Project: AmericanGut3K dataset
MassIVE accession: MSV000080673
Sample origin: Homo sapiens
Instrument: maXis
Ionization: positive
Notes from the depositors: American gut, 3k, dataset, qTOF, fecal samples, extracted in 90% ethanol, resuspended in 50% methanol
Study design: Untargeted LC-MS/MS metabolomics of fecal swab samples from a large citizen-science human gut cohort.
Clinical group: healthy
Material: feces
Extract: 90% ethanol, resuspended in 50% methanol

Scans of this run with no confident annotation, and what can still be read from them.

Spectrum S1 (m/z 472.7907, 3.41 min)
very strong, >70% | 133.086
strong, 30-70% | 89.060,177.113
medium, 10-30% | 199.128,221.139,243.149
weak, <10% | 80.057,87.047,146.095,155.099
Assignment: Small ions: 89.060 C4H9O2+. Possible markers: 89.060 (polyethylene glycol unit).

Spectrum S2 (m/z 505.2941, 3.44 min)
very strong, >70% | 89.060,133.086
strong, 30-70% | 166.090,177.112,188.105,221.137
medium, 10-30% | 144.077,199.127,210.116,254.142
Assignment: Small ions: 89.060 C4H9O2+. Possible markers: 89.060 (polyethylene glycol unit).

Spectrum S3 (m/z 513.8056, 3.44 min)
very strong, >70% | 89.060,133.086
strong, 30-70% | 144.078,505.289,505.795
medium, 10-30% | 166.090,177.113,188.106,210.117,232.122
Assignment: Small ions: 89.060 C4H9O2+. Possible markers: 89.060 (polyethylene glycol unit).

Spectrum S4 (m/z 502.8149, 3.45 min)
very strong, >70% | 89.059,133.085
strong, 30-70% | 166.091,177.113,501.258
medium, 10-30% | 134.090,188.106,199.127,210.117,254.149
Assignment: Small ions: 89.059 C4H9O2+. Possible markers: 89.059 (polyethylene glycol unit).

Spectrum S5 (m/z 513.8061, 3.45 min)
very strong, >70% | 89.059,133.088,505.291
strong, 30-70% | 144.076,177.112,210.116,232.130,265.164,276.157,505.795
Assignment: Small ions: 144.076 C5H10N3O2+, 89.059 C4H9O2+. Possible markers: 89.059 (polyethylene glycol unit).

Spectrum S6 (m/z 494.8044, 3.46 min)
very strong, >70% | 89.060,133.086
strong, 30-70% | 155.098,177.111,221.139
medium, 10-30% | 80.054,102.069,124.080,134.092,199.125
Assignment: Small ions: 89.060 C4H9O2+. Possible markers: 89.060 (polyethylene glycol unit).

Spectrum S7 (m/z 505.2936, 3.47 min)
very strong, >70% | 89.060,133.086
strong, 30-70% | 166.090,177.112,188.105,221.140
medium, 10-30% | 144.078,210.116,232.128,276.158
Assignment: Small ions: 89.060 C4H9O2+. Possible markers: 89.060 (polyethylene glycol unit).

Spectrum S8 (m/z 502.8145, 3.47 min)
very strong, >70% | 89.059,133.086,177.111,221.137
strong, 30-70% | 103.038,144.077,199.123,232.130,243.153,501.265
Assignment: Small ions: 103.038 C4H7O3+, 89.059 C4H9O2+. Possible markers: 89.059 (polyethylene glycol unit).

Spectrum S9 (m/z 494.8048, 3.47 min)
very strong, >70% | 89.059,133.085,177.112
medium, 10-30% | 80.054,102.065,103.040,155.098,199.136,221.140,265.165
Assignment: Small ions: 102.065 C3H8N3O+, 89.059 C4H9O2+. Possible markers: 89.059 (polyethylene glycol unit).

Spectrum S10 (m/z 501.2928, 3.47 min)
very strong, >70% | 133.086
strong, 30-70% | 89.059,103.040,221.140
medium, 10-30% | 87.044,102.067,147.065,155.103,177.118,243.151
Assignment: Best ion formula, uncertain: C22H45O12+. This scan alone may not settle the call.
Peaks:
87.044 = C4H7O2+
89.059 = C4H9O2+
103.040 = C4H7O3+
147.065 = C6H11O4+

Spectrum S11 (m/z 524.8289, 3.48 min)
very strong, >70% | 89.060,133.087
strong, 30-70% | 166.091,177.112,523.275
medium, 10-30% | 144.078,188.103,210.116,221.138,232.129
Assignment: Small ions: 89.060 C4H9O2+. Possible markers: 89.060 (polyethylene glycol unit).

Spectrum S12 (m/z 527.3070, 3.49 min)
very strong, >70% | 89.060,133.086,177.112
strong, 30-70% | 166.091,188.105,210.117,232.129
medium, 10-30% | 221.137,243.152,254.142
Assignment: Best ion formula, uncertain: C24H47O12+. This scan alone may not settle the call.
Peaks:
89.060 = C4H9O2+
177.112 = C8H17O4+
221.137 = C10H21O5+
Possible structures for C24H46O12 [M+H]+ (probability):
C#COCCOCCOCCOCCOCCOCCOCCOCCOCCOCCOCCO: 0.11
C=C(C)C(=O)OCCOCCOCCOCCOCCOCCOCCOCCOCCOCCO: 0.05
something else: 0.84

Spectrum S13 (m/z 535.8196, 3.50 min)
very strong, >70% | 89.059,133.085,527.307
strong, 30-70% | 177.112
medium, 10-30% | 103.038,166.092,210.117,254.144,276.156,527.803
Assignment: Small ions: 103.038 C4H7O3+, 89.059 C4H9O2+. Possible markers: 89.059 (polyethylene glycol unit).

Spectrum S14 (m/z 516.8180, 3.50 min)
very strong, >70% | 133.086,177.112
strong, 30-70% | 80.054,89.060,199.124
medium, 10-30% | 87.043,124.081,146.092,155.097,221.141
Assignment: Small ions: 89.060 C4H9O2+, 87.043 C4H7O2+. Possible markers: 89.060 (polyethylene glycol unit).

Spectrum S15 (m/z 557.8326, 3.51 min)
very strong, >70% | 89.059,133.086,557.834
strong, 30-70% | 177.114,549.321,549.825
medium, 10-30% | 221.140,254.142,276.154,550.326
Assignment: Small ions: 89.059 C4H9O2+. Possible markers: 89.059 (polyethylene glycol unit).

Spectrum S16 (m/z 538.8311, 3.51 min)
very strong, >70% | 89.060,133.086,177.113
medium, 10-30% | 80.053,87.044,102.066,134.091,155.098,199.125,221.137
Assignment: Small ions: 89.060 C4H9O2+, 87.044 C4H7O2+. Possible markers: 89.060 (polyethylene glycol unit).

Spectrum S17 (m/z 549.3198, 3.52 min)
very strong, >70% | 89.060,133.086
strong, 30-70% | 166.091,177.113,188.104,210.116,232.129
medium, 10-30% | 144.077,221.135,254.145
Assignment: Small ions: 89.060 C4H9O2+. Possible markers: 89.060 (polyethylene glycol unit).

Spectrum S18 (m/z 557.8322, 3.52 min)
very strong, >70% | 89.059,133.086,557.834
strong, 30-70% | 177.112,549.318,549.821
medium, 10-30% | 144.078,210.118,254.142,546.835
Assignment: Small ions: 89.059 C4H9O2+. Possible markers: 89.059 (polyethylene glycol unit).

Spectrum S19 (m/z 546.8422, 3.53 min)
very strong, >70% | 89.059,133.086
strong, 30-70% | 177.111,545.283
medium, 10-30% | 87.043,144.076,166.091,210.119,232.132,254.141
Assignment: Small ions: 144.076 C5H10N3O2+, 89.059 C4H9O2+. Possible markers: 89.059 (polyethylene glycol unit).

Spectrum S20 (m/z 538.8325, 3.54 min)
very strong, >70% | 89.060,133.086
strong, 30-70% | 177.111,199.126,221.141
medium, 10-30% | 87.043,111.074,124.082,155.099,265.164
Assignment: Small ions: 89.060 C4H9O2+, 87.043 C4H7O2+. Possible markers: 89.060 (polyethylene glycol unit).

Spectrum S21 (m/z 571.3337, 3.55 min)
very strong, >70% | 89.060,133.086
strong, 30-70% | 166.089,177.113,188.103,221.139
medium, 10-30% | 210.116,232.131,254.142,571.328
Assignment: Small ions: 89.060 C4H9O2+. Possible markers: 89.060 (polyethylene glycol unit).

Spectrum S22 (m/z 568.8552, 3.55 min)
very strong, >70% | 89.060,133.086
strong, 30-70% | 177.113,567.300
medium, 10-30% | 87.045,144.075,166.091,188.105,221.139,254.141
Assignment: Small ions: 89.060 C4H9O2+, 87.045 C4H7O2+. Possible markers: 89.060 (polyethylene glycol unit).

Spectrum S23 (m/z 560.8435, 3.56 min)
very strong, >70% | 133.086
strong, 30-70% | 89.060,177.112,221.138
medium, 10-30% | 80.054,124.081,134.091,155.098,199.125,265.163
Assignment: Small ions: 89.060 C4H9O2+. Possible markers: 89.060 (polyethylene glycol unit).

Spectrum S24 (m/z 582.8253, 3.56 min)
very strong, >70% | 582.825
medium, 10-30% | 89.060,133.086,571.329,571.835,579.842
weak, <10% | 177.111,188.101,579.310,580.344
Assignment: Small ions: 89.060 C4H9O2+. Possible markers: 89.060 (polyethylene glycol unit).

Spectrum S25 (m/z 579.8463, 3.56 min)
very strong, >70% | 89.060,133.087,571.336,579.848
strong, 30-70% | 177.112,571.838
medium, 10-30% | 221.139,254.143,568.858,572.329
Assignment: Small ions: 89.060 C4H9O2+. Possible markers: 89.060 (polyethylene glycol unit).

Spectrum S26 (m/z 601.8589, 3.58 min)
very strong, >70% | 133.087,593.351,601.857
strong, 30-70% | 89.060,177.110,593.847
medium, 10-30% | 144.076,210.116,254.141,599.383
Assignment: Small ions: 89.060 C4H9O2+. Possible markers: 89.060 (polyethylene glycol unit).

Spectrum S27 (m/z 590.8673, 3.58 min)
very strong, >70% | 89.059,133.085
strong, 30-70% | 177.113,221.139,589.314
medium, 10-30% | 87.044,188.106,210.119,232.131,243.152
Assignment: Small ions: 89.059 C4H9O2+, 87.044 C4H7O2+. Possible markers: 89.059 (polyethylene glycol unit).

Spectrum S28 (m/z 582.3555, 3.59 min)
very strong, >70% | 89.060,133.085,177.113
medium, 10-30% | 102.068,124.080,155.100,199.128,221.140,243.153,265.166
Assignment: Small ions: 89.060 C4H9O2+. Possible markers: 89.060 (polyethylene glycol unit).

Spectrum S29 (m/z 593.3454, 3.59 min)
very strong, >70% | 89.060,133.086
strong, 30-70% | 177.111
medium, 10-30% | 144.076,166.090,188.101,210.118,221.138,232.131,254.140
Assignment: Small ions: 144.076 C5H10N3O2+, 89.060 C4H9O2+. Possible markers: 89.060 (polyethylene glycol unit).

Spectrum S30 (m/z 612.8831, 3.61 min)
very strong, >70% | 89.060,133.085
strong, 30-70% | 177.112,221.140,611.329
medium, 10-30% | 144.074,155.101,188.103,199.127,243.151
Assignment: Small ions: 89.060 C4H9O2+. Possible markers: 89.060 (polyethylene glycol unit).

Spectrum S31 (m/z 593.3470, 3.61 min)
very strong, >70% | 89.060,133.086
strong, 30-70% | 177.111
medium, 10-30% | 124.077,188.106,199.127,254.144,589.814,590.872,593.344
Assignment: Small ions: 89.060 C4H9O2+. Possible markers: 89.060 (polyethylene glycol unit).

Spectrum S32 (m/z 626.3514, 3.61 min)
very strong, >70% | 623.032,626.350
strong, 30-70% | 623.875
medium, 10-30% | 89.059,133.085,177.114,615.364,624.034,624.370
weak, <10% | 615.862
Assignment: Best ion formula, uncertain: C30H53NNaO11+. This ion alone may not settle the call. Some main peaks are unassigned, so the spectrum may be mixed.

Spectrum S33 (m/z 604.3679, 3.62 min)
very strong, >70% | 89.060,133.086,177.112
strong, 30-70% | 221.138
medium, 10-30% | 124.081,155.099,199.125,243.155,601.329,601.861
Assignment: Best ion formula, uncertain: C30H54NO11+. This scan alone may not settle the call.
Peaks:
89.060 = C4H9O2+
177.112 = C8H17O4+
221.138 = C10H21O5+

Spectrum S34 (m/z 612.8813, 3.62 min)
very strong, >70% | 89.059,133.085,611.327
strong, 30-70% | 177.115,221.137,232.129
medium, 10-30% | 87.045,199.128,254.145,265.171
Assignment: Small ions: 89.059 C4H9O2+, 87.045 C4H7O2+. Possible markers: 89.059 (polyethylene glycol unit).
